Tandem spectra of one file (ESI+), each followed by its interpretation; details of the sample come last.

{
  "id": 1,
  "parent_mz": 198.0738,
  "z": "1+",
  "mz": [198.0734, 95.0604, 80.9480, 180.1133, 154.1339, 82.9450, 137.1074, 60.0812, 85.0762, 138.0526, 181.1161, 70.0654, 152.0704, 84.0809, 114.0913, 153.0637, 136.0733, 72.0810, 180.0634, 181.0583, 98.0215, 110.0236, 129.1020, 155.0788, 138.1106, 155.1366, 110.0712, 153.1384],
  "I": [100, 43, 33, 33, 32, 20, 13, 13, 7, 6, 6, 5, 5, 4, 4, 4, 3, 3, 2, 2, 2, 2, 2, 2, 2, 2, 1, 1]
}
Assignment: Tentative composition C7H13NNaO4+. This spectrum alone may not be enough to confirm it. Some main peaks are unassigned, so the spectrum may be mixed. Retention time: 31 s.

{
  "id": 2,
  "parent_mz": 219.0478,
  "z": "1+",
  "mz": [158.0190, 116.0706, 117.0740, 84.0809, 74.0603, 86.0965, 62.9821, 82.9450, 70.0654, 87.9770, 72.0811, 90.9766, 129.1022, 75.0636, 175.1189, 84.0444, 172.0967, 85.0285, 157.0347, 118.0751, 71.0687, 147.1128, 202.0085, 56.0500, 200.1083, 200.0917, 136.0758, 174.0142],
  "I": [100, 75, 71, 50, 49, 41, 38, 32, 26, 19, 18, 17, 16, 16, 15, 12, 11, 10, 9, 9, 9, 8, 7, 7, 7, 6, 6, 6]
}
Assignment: Low-mass fragments fit 84.0444 C4H6NO+, 56.0500 C3H6N+. Formula: undetermined. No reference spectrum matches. Retention time: 27 s.

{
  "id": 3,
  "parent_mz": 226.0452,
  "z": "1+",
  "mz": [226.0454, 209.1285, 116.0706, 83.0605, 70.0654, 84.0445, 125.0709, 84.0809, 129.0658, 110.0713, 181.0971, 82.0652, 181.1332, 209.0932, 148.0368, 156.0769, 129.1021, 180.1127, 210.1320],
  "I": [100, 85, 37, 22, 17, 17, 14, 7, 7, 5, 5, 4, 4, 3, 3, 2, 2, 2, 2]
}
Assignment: Low-mass fragments fit 129.0658 C5H9N2O2+, 84.0445 C4H6NO+, 83.0605 C4H7N2+. Often a marker: 84.0445 (glutamate or glutamine fragment); isomers are possible. Formula: undetermined. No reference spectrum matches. Retention time: 29 s.

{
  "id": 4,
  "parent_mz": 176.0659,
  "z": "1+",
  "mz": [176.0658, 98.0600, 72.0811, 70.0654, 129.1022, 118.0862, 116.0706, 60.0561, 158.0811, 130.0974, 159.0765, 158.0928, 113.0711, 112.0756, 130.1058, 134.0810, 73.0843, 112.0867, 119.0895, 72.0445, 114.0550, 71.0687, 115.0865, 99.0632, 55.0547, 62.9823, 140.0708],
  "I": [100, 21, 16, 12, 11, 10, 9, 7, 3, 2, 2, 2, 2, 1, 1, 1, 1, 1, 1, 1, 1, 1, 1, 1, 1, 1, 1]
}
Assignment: Low-mass fragments fit 113.0711 C5H9N2O+, 98.0600 C5H8NO+. Formula candidates: C5H10N3O4+, score 0.12. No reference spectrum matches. Retention time: 30 s.

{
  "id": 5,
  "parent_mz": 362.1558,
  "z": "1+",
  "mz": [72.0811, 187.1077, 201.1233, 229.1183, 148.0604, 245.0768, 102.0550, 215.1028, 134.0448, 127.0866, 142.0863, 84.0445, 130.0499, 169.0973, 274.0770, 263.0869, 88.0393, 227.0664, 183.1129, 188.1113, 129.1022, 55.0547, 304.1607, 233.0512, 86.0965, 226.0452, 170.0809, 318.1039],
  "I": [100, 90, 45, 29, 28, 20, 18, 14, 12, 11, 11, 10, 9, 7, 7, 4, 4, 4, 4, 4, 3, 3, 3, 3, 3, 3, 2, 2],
  "label": ["C4H10N+", "C8H15N2O3+", "C9H17N2O3+", "C10H17N2O4+", "C5H10NO4+", "C9H13N2O6+", "C4H8NO2+", "C9H15N2O4+", "C4H8NO4+", "C6H11N2O+", "C7H12NO2+", "C4H6NO+", "C5H8NO3+", "C8H13N2O2+", "", "C9H15N2O7+ (loss of C5H9NO)", "", "", "", "", "", "", "", "", "", "", "", ""]
}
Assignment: [M+H]+ of C14H23N3O8; a weak lead is Asp-Val-Glu, CC(C)C(NC(=O)C(N)CC(=O)O)C(=O)NC(CCC(=O)O)C(=O)O or something close to it. Retention time: 29 s.
Possible structures for C14H23N3O8 [M+H]+ (probability): Asp-Val-Glu, CC(C)C(NC(=O)C(N)CC(=O)O)C(=O)NC(CCC(=O)O)C(=O)O, p=42%; Val-Asp-Glu, CC(C)C(N)C(=O)NC(CC(=O)O)C(=O)NC(CCC(=O)O)C(=O)O, p=7%; something else, p=51%

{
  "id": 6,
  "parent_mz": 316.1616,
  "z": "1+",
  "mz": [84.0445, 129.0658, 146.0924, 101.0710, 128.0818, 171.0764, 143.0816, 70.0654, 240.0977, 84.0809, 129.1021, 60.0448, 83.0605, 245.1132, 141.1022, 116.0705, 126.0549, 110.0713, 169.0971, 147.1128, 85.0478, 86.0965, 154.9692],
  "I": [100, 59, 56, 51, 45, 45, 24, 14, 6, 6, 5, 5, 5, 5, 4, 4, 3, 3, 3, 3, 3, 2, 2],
  "label": ["C4H6NO+", "C5H9N2O2+", "C5H12N3O2+", "C4H9N2O+", "C5H10N3O+", "C7H11N2O3+", "C6H11N2O2+", "C4H8N+", "C10H14N3O4+ (loss of C2H8N2O)", "C5H10N+", "C6H13N2O+", "C2H6NO+", "C4H7N2+", "C10H17N2O5+ (loss of C2H5N3)", "", "", "", "", "", "", "", "", ""]
}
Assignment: [M+H]+ of C12H21N5O5; a weak lead is N2-Acetyl-glutaminyl-glutamamide, CC(=O)NC(CCC(N)=O)C(=O)NC(CCC(N)=O)C(N)=O or something close to it. Retention time: 27 s.
Possible structures for C12H21N5O5 [M+H]+ (probability): N2-Acetyl-glutaminyl-glutamamide, CC(=O)NC(CCC(N)=O)C(=O)NC(CCC(N)=O)C(N)=O, p=57%; something else, p=43%

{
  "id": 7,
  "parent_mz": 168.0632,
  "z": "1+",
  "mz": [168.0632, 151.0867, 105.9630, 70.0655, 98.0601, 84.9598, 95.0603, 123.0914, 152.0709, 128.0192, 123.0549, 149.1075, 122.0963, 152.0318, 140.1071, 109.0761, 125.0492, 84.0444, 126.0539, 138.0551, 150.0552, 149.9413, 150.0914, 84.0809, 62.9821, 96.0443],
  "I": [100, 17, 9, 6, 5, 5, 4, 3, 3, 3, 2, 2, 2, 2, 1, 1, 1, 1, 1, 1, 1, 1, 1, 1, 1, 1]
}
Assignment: Composition C6H11NNaO3+; not identified further. This ion alone may not settle the call. Retention time: 31 s.

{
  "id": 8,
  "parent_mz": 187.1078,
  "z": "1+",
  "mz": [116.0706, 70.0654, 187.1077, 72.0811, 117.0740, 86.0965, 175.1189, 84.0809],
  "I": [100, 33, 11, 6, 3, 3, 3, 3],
  "label": ["C5H10NO2+ (loss of C3H5NO)", "C4H8N+", "C8H15N2O3+ (precursor)", "C4H10N+", "", "", "", ""]
}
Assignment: [M+H]+ of C8H14N2O3; probably Alanyl-proline, CC(N)C(=O)N1CCCC1C(=O)O or a near isomer. Retention time: 28 s.
Possible structures for C8H14N2O3 [M+H]+ (probability): Alanyl-proline, CC(N)C(=O)N1CCCC1C(=O)O, p=73%; something else, p=27%

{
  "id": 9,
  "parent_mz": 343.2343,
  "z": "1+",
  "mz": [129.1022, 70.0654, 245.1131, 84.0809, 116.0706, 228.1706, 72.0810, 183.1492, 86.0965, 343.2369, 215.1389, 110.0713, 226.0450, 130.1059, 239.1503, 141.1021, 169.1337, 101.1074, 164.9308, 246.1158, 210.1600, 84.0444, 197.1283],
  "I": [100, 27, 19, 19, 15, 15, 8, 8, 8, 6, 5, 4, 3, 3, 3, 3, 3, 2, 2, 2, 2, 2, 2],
  "label": ["C6H13N2O+", "C4H8N+", "", "C5H10N+", "C5H10NO2+", "C11H22N3O2+", "C4H10N+", "C10H19N2O+", "C5H12N+", "C16H31N4O4+ (precursor)", "C10H19N2O3+", "C5H8N3+", "", "", "", "", "", "", "", "", "", "", ""]
}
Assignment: [M+H]+ of C16H30N4O4; a weak lead is Lys-Val-Pro, CC(C)C(NC(=O)C(N)CCCCN)C(=O)N1CCCC1C(=O)O or something close to it. Retention time: 32 s.
Possible structures for C16H30N4O4 [M+H]+ (probability): Lys-Val-Pro, CC(C)C(NC(=O)C(N)CCCCN)C(=O)N1CCCC1C(=O)O, p=67%; something else, p=33%

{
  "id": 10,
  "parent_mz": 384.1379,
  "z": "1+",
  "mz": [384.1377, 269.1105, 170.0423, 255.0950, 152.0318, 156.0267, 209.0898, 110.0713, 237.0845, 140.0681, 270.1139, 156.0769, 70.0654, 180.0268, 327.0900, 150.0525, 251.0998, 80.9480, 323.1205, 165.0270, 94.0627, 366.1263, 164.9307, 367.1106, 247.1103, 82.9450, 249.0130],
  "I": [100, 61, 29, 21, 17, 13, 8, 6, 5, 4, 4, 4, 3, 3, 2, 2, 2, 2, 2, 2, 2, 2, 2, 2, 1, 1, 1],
  "label": ["C14H23N3NaO8+ (precursor)", "C10H18N2NaO5+", "C5H9NNaO4+", "C9H16N2NaO5+", "C5H7NNaO3+", "C4H7NNaO4+", "C8H14N2NaO3+", "C5H8N3+", "C9H14N2NaO4+", "C5H11NNaO2+", "", "C6H10N3O2+", "C4H8N+", "C6H7NNaO4+", "", "", "", "", "", "", "", "", "", "", "", "", ""]
}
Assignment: [M+Na]+ of C14H23N3O8; a weak lead is Asp-Val-Glu, CC(C)C(NC(=O)C(N)CC(=O)O)C(=O)NC(CCC(=O)O)C(=O)O or something close to it. Retention time: 31 s.
Possible structures for C14H23N3O8 [M+Na]+ (probability): Asp-Val-Glu, CC(C)C(NC(=O)C(N)CC(=O)O)C(=O)NC(CCC(=O)O)C(=O)O, p=28%; something else, p=72%

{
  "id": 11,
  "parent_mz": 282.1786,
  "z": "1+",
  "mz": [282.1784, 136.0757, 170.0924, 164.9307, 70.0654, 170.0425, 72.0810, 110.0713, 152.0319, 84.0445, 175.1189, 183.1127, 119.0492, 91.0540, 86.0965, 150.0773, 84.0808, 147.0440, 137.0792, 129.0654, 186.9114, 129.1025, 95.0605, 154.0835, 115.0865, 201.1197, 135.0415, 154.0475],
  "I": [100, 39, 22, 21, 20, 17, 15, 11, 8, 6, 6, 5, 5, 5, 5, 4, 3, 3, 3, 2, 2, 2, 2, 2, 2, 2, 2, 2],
  "label": ["C12H25N3NaO3+ (precursor)", "C8H10NO+", "C7H12N3O2+", "", "C4H8N+", "", "C4H10N+", "C5H8N3+", "C5H7NNaO3+", "C4H6NO+", "", "C9H15N2O2+ (loss of C3H10NNaO)", "C8H7O+", "C7H7+", "C5H12N+", "", "C5H10N+", "C9H7O2+", "", "C5H9N2O2+", "", "C6H13N2O+", "C5H7N2+", "C6H13NNaO2+", "C5H11N2O+", "", "C6H8NaO2+", "C5H9NNaO3+"]
}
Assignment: [M+Na]+ of C12H25N3O3; a weak lead is H-Lys-Leu-OH, CC(C)CC(NC(=O)C(N)CCCCN)C(=O)O or something close to it. This ion alone may not settle the call. Retention time: 32 s.

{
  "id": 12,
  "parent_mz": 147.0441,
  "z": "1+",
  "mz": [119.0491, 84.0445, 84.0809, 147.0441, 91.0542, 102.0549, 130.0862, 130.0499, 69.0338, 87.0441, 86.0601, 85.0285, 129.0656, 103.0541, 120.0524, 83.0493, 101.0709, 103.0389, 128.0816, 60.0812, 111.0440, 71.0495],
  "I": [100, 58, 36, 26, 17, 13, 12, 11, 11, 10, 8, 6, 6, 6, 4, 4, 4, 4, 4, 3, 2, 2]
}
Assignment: Mass differences fit CO to 119.0491. Low-mass fragments fit 103.0541 C8H7+, 91.0542 C7H7+, 86.0601 C4H8NO+, 84.0809 C5H10N+, 84.0445 C4H6NO+, 69.0338 C4H5O+. Often a marker: 91.0542 (benzyl or tropylium), 84.0809 (lysine or pipecolate immonium), 84.0445 (glutamate or glutamine fragment); isomers are possible. Formula: undetermined. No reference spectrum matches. Retention time: 30 s.

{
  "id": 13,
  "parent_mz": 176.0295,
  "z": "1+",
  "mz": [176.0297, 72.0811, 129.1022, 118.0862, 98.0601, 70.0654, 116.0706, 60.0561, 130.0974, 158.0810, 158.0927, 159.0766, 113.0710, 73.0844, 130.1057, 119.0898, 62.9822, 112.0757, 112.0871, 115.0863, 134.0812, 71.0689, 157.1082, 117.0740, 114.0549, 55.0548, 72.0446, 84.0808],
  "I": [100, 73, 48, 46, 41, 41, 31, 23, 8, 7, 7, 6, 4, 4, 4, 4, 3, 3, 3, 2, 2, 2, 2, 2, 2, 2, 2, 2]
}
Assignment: Formula: undetermined. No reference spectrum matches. Retention time: 29 s.

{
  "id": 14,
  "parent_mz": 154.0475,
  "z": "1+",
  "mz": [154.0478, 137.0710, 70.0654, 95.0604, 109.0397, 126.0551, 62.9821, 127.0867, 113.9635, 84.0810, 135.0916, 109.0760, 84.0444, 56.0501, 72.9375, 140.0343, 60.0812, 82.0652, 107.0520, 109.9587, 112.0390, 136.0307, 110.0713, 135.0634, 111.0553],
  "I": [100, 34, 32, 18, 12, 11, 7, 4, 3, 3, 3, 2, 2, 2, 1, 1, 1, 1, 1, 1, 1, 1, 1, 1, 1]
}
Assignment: Tentative composition C5H9NNaO3+. This ion alone may not settle the call. Retention time: 28 s.

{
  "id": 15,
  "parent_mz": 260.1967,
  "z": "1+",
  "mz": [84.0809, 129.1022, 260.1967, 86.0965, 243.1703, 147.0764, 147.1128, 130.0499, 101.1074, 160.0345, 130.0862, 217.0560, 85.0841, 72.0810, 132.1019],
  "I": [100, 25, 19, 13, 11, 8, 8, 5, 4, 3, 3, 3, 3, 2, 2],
  "label": ["C5H10N+", "C6H13N2O+", "C12H26N3O3+ (precursor)", "C5H12N+", "C12H23N2O3+ (loss of NH3)", "C5H11N2O3+", "C6H15N2O2+", "C5H8NO3+", "C5H13N2+", "", "", "", "", "", ""]
}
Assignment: [M+H]+ of C12H25N3O3; a weak lead is H-Lys-Leu-OH, CC(C)CC(NC(=O)C(N)CCCCN)C(=O)O or something close to it. Retention time: 29 s.
Possible structures for C12H25N3O3 [M+H]+ (probability): H-Lys-Leu-OH, CC(C)CC(NC(=O)C(N)CCCCN)C(=O)O, p=57%; Lysyl-Isoleucine, CCC(C)C(NC(=O)C(N)CCCCN)C(=O)O, p=4%; something else, p=39%

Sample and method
Source given for the study: food fermentation metagenome
Mass spectrometer: Q Exactive
Preparation in this study: Cultures extracted with solvent; analysed by C18 reversed-phase UHPLC on a Thermo Q Exactive in positive mode.
Sample: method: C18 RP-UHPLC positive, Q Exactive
Dataset: cheese cultures - Jan 2018
